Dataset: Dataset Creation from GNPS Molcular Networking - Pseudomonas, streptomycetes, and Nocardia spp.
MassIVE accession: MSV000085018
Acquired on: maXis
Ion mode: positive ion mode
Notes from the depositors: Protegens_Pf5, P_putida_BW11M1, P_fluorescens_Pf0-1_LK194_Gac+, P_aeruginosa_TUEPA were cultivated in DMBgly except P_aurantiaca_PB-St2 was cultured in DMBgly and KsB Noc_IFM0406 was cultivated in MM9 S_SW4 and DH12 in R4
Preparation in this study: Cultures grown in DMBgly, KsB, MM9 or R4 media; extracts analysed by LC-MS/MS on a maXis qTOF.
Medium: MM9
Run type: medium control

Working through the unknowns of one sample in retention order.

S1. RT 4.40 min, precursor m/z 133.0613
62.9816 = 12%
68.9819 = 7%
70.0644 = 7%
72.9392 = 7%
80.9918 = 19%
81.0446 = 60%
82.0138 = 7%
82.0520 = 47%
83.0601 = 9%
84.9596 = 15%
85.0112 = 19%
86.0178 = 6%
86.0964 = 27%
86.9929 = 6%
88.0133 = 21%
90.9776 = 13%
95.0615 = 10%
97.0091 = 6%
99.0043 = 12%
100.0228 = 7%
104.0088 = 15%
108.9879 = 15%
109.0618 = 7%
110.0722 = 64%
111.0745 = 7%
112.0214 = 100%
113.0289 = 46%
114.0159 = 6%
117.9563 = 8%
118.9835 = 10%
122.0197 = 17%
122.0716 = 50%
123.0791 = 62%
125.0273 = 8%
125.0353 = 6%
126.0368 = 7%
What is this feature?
By mass alone: 83.0601 C4H7N2+, 81.0446 C4H5N2+.

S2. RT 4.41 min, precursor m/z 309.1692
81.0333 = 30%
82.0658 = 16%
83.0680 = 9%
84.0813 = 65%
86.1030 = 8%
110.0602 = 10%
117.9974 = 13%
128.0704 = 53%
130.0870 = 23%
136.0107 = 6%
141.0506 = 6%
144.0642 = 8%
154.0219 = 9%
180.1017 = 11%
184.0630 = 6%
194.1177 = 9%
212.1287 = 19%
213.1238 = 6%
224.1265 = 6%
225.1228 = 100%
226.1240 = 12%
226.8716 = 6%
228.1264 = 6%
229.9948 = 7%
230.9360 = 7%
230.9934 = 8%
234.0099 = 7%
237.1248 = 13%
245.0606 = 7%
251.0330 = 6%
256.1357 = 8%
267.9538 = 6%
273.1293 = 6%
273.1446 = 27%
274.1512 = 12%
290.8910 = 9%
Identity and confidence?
Fragment formulas: 225.1228 C11H17N2O3+, 128.0704 C6H10NO2+, 84.0813 C5H10N+. [M+H]+ of C12H24N2O7; best candidate, uncertain: fructosyl-lysine, NC(CCCCNCC(=O)C(O)C(O)C(O)CO)C(=O)O. Estimated probability 0.58.
Possible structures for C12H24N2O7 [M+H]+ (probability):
fructosyl-lysine, NC(CCCCNCC(=O)C(O)C(O)C(O)CO)C(=O)O: 58%
NC(CCCCNCC1(O)OCC(O)C(O)C1O)C(=O)O: 3%
other: 39%

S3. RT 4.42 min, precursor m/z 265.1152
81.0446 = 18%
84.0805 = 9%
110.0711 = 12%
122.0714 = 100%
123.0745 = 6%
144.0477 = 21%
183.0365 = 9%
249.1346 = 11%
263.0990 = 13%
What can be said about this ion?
Main product ions: 144.0477 C6H10NOS+, 122.0714 C6H8N3+, 81.0446 C4H5N2+. Ion formula probably C12H17N4OS+. Estimated probability 0.89.

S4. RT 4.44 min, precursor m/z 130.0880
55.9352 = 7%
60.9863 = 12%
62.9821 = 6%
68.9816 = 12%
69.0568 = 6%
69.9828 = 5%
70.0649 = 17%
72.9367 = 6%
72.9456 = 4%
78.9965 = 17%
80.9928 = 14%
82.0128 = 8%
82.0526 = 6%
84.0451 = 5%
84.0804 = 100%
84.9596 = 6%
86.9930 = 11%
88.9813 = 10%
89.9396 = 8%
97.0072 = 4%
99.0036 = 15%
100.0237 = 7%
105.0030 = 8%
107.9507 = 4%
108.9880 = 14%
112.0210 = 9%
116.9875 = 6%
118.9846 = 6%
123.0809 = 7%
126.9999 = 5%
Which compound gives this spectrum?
Main product ions: 84.0804 C5H10N+, 84.0451 C4H6NO+, 70.0649 C4H8N+. Ion formula probably C6H12NO2+. Likely class: Carboxylic acids and derivatives. Estimated probability 0.87.
Possible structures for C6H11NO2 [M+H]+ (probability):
cycloleucine, NC1(C(=O)O)CCCC1: 22%
other: 78%

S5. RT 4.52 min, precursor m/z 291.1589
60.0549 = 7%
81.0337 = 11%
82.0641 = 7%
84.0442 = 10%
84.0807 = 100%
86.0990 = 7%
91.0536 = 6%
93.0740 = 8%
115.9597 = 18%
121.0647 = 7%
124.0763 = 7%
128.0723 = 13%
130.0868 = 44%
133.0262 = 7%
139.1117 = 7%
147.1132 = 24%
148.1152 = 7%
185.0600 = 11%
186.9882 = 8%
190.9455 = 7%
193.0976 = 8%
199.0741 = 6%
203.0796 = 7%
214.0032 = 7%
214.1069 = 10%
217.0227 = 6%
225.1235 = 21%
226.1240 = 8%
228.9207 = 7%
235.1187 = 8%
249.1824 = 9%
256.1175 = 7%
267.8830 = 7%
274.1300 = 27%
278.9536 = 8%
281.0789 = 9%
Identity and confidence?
Ion formula probably C12H23N2O6+. This ion alone may not settle the call. Estimated probability 0.66.

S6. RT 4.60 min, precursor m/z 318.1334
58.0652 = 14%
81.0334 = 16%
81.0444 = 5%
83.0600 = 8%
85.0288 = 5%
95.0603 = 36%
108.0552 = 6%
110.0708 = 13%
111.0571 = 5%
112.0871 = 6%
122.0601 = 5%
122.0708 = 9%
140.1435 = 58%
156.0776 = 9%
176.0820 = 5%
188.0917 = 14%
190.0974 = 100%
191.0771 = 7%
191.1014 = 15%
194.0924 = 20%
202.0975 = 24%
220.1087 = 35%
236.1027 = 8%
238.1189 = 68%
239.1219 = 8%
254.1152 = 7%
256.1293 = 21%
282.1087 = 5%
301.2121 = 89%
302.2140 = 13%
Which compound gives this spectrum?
Ion formula probably C12H20N3O7+. The call may need more than this one scan. Estimated probability 0.58.
Possible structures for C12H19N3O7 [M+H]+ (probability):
N-(1-Deoxy-1-fructosyl)histidine, O=C(O)C(Cc1c[nH]cn1)NCC1(O)OC(CO)C(O)C1O: 12%
<small>D</small>-Fructose-<small>L</small>-histidine, O=C(O)C(Cc1cnc[nH]1)NCC(=O)C(O)C(O)C(O)CO: 11%
other: 77%

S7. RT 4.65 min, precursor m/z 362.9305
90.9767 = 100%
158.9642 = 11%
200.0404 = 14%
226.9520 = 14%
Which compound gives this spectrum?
Likely inorganic or metal-containing ion. Estimated probability 0.80.

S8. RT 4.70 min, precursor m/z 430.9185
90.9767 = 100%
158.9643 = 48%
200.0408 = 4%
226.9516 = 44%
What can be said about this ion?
Probably not a sample metabolite as such: salt cluster ion, C6H6O12Na7+. Estimated probability 0.84.

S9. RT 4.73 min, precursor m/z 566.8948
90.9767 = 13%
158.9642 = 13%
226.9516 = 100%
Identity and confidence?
Likely inorganic or metal-containing ion. Estimated probability 0.80.

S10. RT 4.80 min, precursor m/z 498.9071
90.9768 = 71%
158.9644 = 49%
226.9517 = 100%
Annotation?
Probably not a sample metabolite as such: salt cluster ion, C7H3O10F6Na6+. Estimated probability 0.96.

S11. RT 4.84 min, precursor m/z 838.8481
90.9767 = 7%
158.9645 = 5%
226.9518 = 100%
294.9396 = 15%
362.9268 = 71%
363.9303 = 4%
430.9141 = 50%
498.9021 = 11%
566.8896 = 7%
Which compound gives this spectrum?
Probably not a sample metabolite as such: salt cluster ion, C12H8O20F6Na11+. Estimated probability 0.89.

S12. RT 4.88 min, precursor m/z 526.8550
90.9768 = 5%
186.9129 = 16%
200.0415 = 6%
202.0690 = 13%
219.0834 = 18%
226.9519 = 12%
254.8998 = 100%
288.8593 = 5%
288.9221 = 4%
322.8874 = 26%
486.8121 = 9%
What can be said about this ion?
Likely inorganic or metal-containing ion. Estimated probability 0.80.

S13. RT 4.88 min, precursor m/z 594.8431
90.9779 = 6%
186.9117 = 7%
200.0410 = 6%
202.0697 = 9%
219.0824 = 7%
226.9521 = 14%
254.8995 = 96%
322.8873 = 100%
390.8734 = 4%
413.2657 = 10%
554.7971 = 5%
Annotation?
Likely inorganic or metal-containing ion. Estimated probability 0.80.

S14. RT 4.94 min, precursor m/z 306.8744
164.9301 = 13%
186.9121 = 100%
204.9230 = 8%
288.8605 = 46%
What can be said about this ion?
Likely inorganic or metal-containing ion. Estimated probability 0.80.

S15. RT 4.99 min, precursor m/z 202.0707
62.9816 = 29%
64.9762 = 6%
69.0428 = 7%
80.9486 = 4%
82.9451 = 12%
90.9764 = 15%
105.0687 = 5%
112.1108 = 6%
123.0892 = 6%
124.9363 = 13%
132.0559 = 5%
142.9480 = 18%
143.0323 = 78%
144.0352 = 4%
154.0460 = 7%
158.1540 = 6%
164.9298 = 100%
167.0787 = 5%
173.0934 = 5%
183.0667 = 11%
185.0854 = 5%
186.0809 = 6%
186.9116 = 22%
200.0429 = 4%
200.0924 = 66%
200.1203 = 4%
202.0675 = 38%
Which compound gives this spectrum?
Ion formula C6H13NNaO5+; adduct and structure open. This ion alone may not settle the call. Much of the strong signal is not assigned to this ion.

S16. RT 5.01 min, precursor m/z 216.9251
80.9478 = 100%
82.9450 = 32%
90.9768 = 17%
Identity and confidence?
Probably not a sample metabolite as such: salt cluster ion, C2O2ClF3Na3+. Estimated probability 0.97.
